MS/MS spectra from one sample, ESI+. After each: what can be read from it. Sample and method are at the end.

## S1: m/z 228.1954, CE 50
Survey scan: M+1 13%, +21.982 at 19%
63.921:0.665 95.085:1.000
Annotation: The ion is C13H26NO2+. This scan alone may not settle the call. Confidence 0.98. Retention time: 783 s.
Annotated peaks: 95.085 = C7H11+

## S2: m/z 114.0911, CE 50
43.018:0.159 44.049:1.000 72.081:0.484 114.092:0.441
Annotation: Tentative composition C6H12NO+. Confidence 0.69. The spectrum may be mixed. Retention time: 783 s.
Annotated peaks: 114.092 = C6H12NO+ (precursor); 72.081 = C4H10N+; 44.049 = C2H6N+; 43.018 = C2H3O+

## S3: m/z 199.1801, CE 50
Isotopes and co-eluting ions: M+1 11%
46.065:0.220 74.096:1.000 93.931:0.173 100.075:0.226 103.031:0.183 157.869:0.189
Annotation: Tentative composition C11H23N2O+. Confidence 0.80. Retention time: 784 s.
Ranked candidates for C11H22N2O [M+H]+: 3-cyclohexyl-1,1-diethylurea, CCN(CC)C(=O)NC1CCCCC1 0.22; none of these 0.78
Annotated peaks: 100.075 = C5H10NO+; 74.096 = C4H12N+; 46.065 = C2H8N+

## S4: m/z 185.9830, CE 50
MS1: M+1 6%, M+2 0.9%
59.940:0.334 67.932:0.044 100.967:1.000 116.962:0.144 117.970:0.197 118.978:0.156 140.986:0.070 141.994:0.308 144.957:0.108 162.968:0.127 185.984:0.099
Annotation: Likely inorganic or metal-containing ion. Confidence 0.80. Retention time: 785 s.

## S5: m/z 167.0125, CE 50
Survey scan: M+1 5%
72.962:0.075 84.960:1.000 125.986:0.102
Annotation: Likely inorganic or metal-containing ion. This scan alone may not settle the call. Confidence 0.78. Retention time: 785 s.

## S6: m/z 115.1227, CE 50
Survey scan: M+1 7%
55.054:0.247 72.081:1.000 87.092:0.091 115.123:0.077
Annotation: Likely formula C6H14N2 ([M+H]+, ion C6H15N2+). Confidence 0.74. Retention time: 786 s.
Ranked candidates for C6H14N2 [M+H]+: 2,4,5-trimethylimidazolidine, CC1NC(C)C(C)N1 0.05; 2-methyl-1,3-diazepane, CC1NCCCCN1 0.04; N'-ethenylbutane-1,4-diamine, C=CNCCCCN 0.04; 2-(aziridin-1-yl)-2-methylpropan-1-amine, CC(C)(CN)N1CC1 0.03; none of these 0.84
Annotated peaks: 115.123 = C6H15N2+ (precursor); 87.092 = C4H11N2+; 72.081 = C4H10N+; 55.054 = C4H7+

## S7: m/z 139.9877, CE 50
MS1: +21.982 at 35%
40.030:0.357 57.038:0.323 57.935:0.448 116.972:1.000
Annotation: Likely inorganic or metal-containing ion. This scan alone may not settle the call. Confidence 0.78. Retention time: 786 s.

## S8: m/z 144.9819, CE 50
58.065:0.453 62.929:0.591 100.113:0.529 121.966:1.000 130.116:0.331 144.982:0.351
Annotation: Likely inorganic or metal-containing ion. This scan alone may not settle the call. Confidence 0.78. The spectrum may be mixed. Retention time: 786 s.

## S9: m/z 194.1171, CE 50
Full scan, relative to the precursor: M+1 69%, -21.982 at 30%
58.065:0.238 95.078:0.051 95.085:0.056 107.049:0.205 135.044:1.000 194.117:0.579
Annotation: Losses from the precursor: C3H9N to 135.044. Retention time: 787 s.

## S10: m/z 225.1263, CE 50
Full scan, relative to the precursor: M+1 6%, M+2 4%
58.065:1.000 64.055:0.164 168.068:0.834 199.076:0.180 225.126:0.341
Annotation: Tentative composition C8H21N2O3S+. Confidence 0.57. Retention time: 787 s.
Annotated peaks: 225.126 = C8H21N2O3S+ (precursor); 168.068 = C5H14NO3S+; 58.065 = C3H8N+

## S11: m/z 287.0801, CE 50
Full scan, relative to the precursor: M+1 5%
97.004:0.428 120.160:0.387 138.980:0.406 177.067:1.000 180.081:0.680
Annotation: Tentative composition C9H21O6P2+. This scan alone may not settle the call. Retention time: 787 s.

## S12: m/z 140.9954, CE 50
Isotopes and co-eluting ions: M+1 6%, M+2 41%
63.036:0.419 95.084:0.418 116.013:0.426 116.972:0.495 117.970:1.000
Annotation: Likely inorganic or metal-containing ion. This scan alone may not settle the call. Confidence 0.78. Retention time: 787 s.

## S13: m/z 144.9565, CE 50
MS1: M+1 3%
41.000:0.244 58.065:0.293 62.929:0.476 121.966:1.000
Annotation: Likely inorganic or metal-containing ion. Confidence 0.80. Retention time: 788 s.

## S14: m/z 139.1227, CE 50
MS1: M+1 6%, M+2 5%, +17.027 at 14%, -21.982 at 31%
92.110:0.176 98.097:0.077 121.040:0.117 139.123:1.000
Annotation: Tentative composition C8H15N2+. Retention time: 788 s.

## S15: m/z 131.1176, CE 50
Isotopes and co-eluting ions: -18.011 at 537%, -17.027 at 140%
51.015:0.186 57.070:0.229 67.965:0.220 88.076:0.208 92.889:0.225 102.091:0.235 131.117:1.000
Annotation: Likely formula C6H14N2O ([M+H]+, ion C6H15N2O+). Confidence 0.78. Retention time: 788 s.
Annotated peaks: 131.117 = C6H15N2O+ (precursor); 102.091 = C5H12NO+; 88.076 = C4H10NO+; 57.070 = C4H9+

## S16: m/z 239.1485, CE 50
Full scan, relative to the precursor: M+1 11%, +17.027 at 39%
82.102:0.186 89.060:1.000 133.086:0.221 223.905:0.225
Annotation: Likely formula C10H22O6 ([M+H]+, ion C10H23O6+). Confidence 0.88. Retention time: 789 s.
Ranked candidates for C10H22O6 [M+H]+: pentaethylene glycol, OCCOCCOCCOCCOCCO 0.37; none of these 0.63
Annotated peaks: 133.086 = C6H13O3+; 89.060 = C4H9O2+

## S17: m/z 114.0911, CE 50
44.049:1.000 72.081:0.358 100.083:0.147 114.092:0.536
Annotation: Likely formula C6H11NO ([M+H]+, ion C6H12NO+). Confidence 0.77. The spectrum may be mixed. Retention time: 789 s.
Ranked candidates for C6H11NO [M+H]+: 1-(2,3-dimethylaziridin-1-yl)ethanone, CC(=O)N1C(C)C1C 0.14; 1-(2,2-dimethylaziridin-1-yl)ethanone, CC(=O)N1CC1(C)C 0.07; N-acetylpyrrolidine, CC(=O)N1CCCC1 0.05; none of these 0.74
Annotated peaks: 114.092 = C6H12NO+ (precursor); 72.081 = C4H10N+; 44.049 = C2H6N+

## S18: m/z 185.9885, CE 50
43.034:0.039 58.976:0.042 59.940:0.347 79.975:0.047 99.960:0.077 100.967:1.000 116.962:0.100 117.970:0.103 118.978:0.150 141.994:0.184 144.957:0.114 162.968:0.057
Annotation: Likely inorganic or metal-containing ion. Confidence 0.80. The spectrum may be mixed. Retention time: 789 s.

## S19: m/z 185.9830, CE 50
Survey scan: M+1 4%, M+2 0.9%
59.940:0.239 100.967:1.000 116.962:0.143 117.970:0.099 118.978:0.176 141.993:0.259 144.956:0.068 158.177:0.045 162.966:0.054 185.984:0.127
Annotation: Likely inorganic or metal-containing ion. Confidence 0.80. Retention time: 790 s.

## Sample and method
Mass spectrometer: Thermo Orbitrap Exploris 240
This injection: run type: blank
Study: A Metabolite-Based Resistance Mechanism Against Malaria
